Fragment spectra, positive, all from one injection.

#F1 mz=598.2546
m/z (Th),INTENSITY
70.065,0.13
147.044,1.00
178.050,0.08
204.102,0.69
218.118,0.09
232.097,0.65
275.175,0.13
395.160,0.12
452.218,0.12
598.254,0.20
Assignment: By mass alone: 70.065 C4H8N+. Candidate ion formulas, none certain: C34H36N3O7+ (score 0.29, explains 100%). Retention 3.3 min.

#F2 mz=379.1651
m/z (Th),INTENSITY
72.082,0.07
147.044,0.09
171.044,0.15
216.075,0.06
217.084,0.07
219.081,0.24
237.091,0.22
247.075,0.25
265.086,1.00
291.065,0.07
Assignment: Best ion formula, uncertain: C22H23N2O4+. Retention 3.4 min.
Assigned peaks: m/z 147.044 C9H7O2+ | m/z 171.044 C11H7O2+ | m/z 219.081 C16H11O+ | m/z 237.091 C16H13O2+ | m/z 247.075 C17H11O2+ | m/z 265.086 C17H13O3+ | m/z 291.065 C18H11O4+

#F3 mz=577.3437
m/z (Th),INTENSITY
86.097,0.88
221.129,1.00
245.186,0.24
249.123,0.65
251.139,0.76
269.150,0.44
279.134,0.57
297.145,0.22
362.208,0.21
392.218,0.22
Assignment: By mass alone: 86.097 C5H12N+. Candidate ion formulas, none certain: C26H49N4O10+ (score 0.23, explains 91%). Retention 3.4 min.

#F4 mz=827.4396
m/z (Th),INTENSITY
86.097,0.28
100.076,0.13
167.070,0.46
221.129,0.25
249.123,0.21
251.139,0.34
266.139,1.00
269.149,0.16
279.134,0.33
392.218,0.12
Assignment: By mass alone: 100.076 C5H10NO+, 86.097 C5H12N+. Retention 3.5 min.

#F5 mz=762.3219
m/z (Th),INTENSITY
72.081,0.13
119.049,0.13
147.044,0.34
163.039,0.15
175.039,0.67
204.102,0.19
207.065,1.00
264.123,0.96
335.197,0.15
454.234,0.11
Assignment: By mass alone: 72.081 C4H10N+. Retention 3.6 min.

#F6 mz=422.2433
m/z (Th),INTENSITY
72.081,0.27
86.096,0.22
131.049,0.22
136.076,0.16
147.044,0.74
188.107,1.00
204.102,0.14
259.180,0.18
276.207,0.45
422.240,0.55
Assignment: Candidate ion formulas, none certain: C25H32N3O3+ (score 0.87, explains 92%). Top candidate: [M+H]+ of C25H31N3O3. If C25H32N3O3+: fragment formulas: 276.207 C16H26N3O+, 259.180 C16H23N2O+, 204.102 C12H14NO2+, 188.107 C12H14NO+, 147.044 C9H7O2+, 136.076 C8H10NO+, 131.049 C9H7O+, 86.096 C5H12N+, 72.081 C4H10N+. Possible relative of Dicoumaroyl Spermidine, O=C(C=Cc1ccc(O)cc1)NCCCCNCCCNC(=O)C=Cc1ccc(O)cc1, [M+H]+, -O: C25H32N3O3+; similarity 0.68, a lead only. Retention 3.6 min.

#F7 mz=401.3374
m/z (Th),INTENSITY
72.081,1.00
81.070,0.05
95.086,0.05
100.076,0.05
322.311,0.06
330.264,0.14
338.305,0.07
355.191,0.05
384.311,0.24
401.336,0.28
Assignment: Best ion formula, uncertain: C22H45N2O4+. This scan alone may not settle the call. Retention 3.6 min.
Assigned peaks: m/z 72.081 C4H10N+ | m/z 81.070 C6H9+ | m/z 95.086 C7H11+ | m/z 100.076 C5H10NO+ | m/z 322.311 C21H40NO+ | m/z 330.264 C18H36NO4+ | m/z 338.305 C21H40NO2+ | m/z 384.311 C22H42NO4+ | m/z 401.336 C22H45N2O4+ (precursor)

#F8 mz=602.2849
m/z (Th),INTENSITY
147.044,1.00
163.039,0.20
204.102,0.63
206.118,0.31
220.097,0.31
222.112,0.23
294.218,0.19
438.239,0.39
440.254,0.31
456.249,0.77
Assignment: Unassigned. Retention 3.7 min.

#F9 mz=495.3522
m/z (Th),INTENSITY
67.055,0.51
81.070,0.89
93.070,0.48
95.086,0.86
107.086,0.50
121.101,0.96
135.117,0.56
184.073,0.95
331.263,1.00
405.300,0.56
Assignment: By mass alone: 107.086 C8H11+, 95.086 C7H11+, 93.070 C7H9+, 81.070 C6H9+, 67.055 C5H7+. Retention 3.7 min.

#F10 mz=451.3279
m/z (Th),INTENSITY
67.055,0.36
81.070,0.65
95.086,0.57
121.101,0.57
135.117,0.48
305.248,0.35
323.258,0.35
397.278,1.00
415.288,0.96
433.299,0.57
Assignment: By mass alone: 95.086 C7H11+, 81.070 C6H9+, 67.055 C5H7+. Retention 3.8 min.

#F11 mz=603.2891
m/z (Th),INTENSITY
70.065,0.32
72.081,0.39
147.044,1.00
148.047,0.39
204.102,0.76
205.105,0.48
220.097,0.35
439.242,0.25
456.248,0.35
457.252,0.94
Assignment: By mass alone: 72.081 C4H10N+, 70.065 C4H8N+. Retention 3.8 min.

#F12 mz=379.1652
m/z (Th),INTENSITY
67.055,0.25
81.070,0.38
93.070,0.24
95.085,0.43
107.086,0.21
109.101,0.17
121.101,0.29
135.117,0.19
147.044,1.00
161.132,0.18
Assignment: Best ion formula, uncertain: C22H23N2O4+. This ion alone may not settle the call. Retention 3.8 min.
Assigned peaks: m/z 67.055 C5H7+ | m/z 81.070 C6H9+ | m/z 93.070 C7H9+ | m/z 95.085 C7H11+ | m/z 107.086 C8H11+ | m/z 109.101 C8H13+ | m/z 147.044 C9H7O2+ | m/z 161.132 C12H17+

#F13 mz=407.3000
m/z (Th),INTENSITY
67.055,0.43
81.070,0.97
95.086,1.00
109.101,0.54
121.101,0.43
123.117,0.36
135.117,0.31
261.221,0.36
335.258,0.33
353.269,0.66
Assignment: Precursor loses 3 H2O to 353.269. By mass alone: 123.117 C9H15+, 109.101 C8H13+, 95.086 C7H11+, 81.070 C6H9+, 67.055 C5H7+. Retention 4.0 min.

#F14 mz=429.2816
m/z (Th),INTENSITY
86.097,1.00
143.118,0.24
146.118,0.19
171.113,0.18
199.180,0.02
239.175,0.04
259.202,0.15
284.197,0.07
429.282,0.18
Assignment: By mass alone: 171.113 C8H15N2O2+, 146.118 C7H16NO2+, 143.118 C7H15N2O+, 86.097 C5H12N+. Candidate ion formulas, none certain: C19H37N6O5+ (score 0.44, explains 100%). Retention 4.0 min.

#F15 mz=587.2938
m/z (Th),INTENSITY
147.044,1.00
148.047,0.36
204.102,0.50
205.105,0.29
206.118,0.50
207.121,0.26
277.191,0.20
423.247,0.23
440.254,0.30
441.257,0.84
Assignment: Best ion formula, uncertain: C29H44N2NaO9+. Retention 4.0 min.
Assigned peaks: m/z 147.044 C9H7O2+ | m/z 204.102 C12H14NO2+ | m/z 206.118 C12H16NO2+ | m/z 277.191 C16H25N2O2+ | m/z 423.247 C20H36N2NaO6+ | m/z 440.254 C25H37NaO5+• | m/z 441.257 C20H38N2NaO7+

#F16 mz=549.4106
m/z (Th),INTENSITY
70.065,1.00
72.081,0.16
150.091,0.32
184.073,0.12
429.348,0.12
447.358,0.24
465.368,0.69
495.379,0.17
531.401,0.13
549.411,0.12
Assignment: Precursor loses H2O to 531.401, 3 H2O to 495.379. Candidate ion formulas, none certain: C28H57N2O8+ (score 0.89, explains 90%). Top candidate: [M+H]+ of C28H56N2O8. If C28H57N2O8+: fragments: 531.401 C28H55N2O7+, 495.379 C28H51N2O5+, 465.368 C27H49N2O4+, 447.358 C27H47N2O3+, 429.348 C27H45N2O2+, 150.091 C9H12NO+, 72.081 C4H10N+, 70.065 C4H8N+. Retention 4.0 min.

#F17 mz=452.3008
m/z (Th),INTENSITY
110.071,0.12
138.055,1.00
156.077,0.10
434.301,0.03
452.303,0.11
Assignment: Best ion formula, uncertain: C25H42NO6+. This ion alone may not settle the call. Retention 4.1 min.
Assigned peaks: m/z 138.055 C7H8NO2+ | m/z 452.303 C25H42NO6+ (precursor)

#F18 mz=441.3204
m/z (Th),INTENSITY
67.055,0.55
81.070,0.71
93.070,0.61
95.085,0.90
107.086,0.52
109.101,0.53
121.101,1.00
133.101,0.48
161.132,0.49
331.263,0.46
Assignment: By mass alone: 161.132 C12H17+, 133.101 C10H13+, 109.101 C8H13+, 107.086 C8H11+, 95.085 C7H11+, 93.070 C7H9+, 81.070 C6H9+, 67.055 C5H7+. Retention 4.2 min.

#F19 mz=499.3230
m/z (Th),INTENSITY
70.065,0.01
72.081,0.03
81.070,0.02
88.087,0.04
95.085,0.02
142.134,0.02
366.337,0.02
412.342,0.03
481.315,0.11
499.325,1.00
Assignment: By mass alone: 142.134 C7H16N3+, 95.085 C7H11+, 88.087 C3H10N3+, 81.070 C6H9+, 72.081 C4H10N+, 70.065 C4H8N+. Retention 4.2 min.

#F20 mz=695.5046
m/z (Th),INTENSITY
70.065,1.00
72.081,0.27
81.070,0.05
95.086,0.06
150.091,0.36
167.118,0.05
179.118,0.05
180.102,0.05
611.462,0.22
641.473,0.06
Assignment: By mass alone: 150.091 C9H12NO+, 95.086 C7H11+, 72.081 C4H10N+, 70.065 C4H8N+. Candidate ion formulas, none certain: C35H71N2O11+ (score 0.33, explains 100%). Retention 4.3 min.

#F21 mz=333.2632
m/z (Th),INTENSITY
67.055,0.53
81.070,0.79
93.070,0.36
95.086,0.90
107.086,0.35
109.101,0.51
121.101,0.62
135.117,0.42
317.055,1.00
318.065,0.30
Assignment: Likely formula C18H36O5 ([M+H]+, ion C18H37O5+). Class: Fatty Acyls. Retention 4.3 min.
Assigned peaks: m/z 67.055 C5H7+ | m/z 81.070 C6H9+ | m/z 93.070 C7H9+ | m/z 95.086 C7H11+ | m/z 107.086 C8H11+ | m/z 109.101 C8H13+

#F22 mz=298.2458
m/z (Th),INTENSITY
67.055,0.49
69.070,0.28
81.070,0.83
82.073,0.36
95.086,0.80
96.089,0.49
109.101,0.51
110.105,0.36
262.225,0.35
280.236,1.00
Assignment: Ion formula C18H33O3+; adduct and structure open. The selected precursor is its M+1 isotope peak. Retention 4.4 min.

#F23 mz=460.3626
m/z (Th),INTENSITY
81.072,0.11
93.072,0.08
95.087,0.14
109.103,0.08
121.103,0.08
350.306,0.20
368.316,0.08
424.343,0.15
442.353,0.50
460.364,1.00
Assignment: Best ion formula, uncertain: C25H50NO6+. Retention 4.4 min.
Assigned peaks: m/z 350.306 C22H40NO2+ | m/z 368.316 C22H42NO3+ | m/z 424.343 C25H46NO4+ | m/z 442.353 C25H48NO5+ | m/z 460.364 C25H50NO6+ (precursor)

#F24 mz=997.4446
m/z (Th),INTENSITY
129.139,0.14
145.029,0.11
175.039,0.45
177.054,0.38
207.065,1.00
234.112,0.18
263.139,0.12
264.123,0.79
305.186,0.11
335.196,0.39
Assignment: By mass alone: 129.139 C7H17N2+. Retention 4.5 min.

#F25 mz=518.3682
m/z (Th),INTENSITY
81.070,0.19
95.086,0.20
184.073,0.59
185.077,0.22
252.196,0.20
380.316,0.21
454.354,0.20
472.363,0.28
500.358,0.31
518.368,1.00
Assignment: Precursor loses H2O to 500.358, CH2O2 to 472.363. By mass alone: 95.086 C7H11+, 81.070 C6H9+. Retention 4.5 min.

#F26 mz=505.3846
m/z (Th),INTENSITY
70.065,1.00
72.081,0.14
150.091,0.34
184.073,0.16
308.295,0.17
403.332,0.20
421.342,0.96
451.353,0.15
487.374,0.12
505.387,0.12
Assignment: Precursor loses H2O to 487.374, 3 H2O to 451.353. Candidate ion formulas, none certain: C26H53N2O7+ (score 0.77, explains 97%). Top candidate: [M+H]+ of C26H52N2O7. If C26H53N2O7+: main product ions: 487.374 C26H51N2O6+, 451.353 C26H47N2O4+, 421.342 C25H45N2O3+, 403.332 C25H43N2O2+, 308.295 C20H38NO+, 150.091 C9H12NO+, 72.081 C4H10N+, 70.065 C4H8N+. Retention 4.5 min.

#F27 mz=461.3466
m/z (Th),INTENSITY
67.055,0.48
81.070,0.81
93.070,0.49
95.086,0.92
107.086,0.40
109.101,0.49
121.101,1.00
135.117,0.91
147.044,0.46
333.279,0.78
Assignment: Likely formula C25H48O7 ([M+H]+, ion C25H49O7+). Retention 4.5 min.
Assigned peaks: m/z 67.055 C5H7+ | m/z 81.070 C6H9+ | m/z 93.070 C7H9+ | m/z 95.086 C7H11+ | m/z 107.086 C8H11+ | m/z 109.101 C8H13+ | m/z 147.044 C9H7O2+ | m/z 333.279 C22H37O2+

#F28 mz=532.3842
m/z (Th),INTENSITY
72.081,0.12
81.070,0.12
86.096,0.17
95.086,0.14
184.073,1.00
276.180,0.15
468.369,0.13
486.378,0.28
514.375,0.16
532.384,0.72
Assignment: Precursor loses CH2O2 to 486.378, CH2O2 + H2O to 468.369. By mass alone: 95.086 C7H11+, 86.096 C5H12N+, 81.070 C6H9+, 72.081 C4H10N+. Retention 4.6 min.

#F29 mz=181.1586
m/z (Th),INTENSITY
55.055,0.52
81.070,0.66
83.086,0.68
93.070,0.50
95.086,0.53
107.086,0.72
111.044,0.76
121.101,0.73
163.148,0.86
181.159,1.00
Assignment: Likely formula C12H20O ([M+H]+, ion C12H21O+). Retention 4.6 min.
Assigned peaks: m/z 55.055 C4H7+ | m/z 81.070 C6H9+ | m/z 83.086 C6H11+ | m/z 93.070 C7H9+ | m/z 95.086 C7H11+ | m/z 107.086 C8H11+ | m/z 163.148 C12H19+ | m/z 181.159 C12H21O+ (precursor)

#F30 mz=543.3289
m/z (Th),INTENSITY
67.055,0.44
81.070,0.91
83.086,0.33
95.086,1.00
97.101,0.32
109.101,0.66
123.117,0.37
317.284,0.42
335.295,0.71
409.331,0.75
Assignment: Best ion formula, uncertain: C30H48NaO7+. This ion alone may not settle the call. Retention 4.6 min.
Assigned peaks: m/z 67.055 C5H7+ | m/z 81.070 C6H9+ | m/z 83.086 C6H11+ | m/z 95.086 C7H11+ | m/z 97.101 C7H13+ | m/z 109.101 C8H13+ | m/z 123.117 C9H15+ | m/z 317.284 C22H37O+ | m/z 335.295 C22H39O2+ | m/z 409.331 C25H45O4+

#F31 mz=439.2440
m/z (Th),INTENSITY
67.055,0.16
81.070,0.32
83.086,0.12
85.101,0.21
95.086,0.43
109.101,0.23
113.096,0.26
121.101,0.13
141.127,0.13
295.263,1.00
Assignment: By mass alone: 141.127 C9H17O+, 113.096 C7H13O+, 109.101 C8H13+, 95.086 C7H11+, 85.101 C6H13+, 83.086 C6H11+, 81.070 C6H9+, 67.055 C5H7+. Retention 4.8 min.

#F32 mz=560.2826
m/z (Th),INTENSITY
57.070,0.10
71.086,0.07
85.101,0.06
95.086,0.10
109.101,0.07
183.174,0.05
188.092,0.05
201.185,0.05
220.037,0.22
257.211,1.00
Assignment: Best ion formula, uncertain: C28H43NNaO9+. This ion alone may not settle the call. Retention 4.8 min.
Assigned peaks: m/z 57.070 C4H9+ | m/z 71.086 C5H11+ | m/z 85.101 C6H13+ | m/z 95.086 C7H11+ | m/z 109.101 C8H13+ | m/z 183.174 C12H23O+ | m/z 188.092 C8H14NO4+ | m/z 201.185 C12H25O2+ | m/z 257.211 C15H29O3+

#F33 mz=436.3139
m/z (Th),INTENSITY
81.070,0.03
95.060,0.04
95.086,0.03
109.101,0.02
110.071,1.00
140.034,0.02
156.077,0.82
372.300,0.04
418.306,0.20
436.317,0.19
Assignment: By mass alone: 156.077 C6H10N3O2+, 110.071 C5H8N3+. Retention 4.8 min.

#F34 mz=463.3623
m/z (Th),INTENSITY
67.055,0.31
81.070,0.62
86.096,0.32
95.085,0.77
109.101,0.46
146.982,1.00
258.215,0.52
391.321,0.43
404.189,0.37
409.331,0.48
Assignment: Precursor loses 3 H2O to 409.331. By mass alone: 109.101 C8H13+, 95.085 C7H11+, 86.096 C5H12N+, 81.070 C6H9+, 67.055 C5H7+. Retention 4.9 min.

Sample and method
Source given for the study: environmental samples
MS platform: Q Exactive
Preparation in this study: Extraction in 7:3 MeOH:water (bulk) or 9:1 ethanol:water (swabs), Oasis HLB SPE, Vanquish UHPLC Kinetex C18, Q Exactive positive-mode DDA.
Method: C18 reversed-phase, positive mode, Q Exactive DDA
Study: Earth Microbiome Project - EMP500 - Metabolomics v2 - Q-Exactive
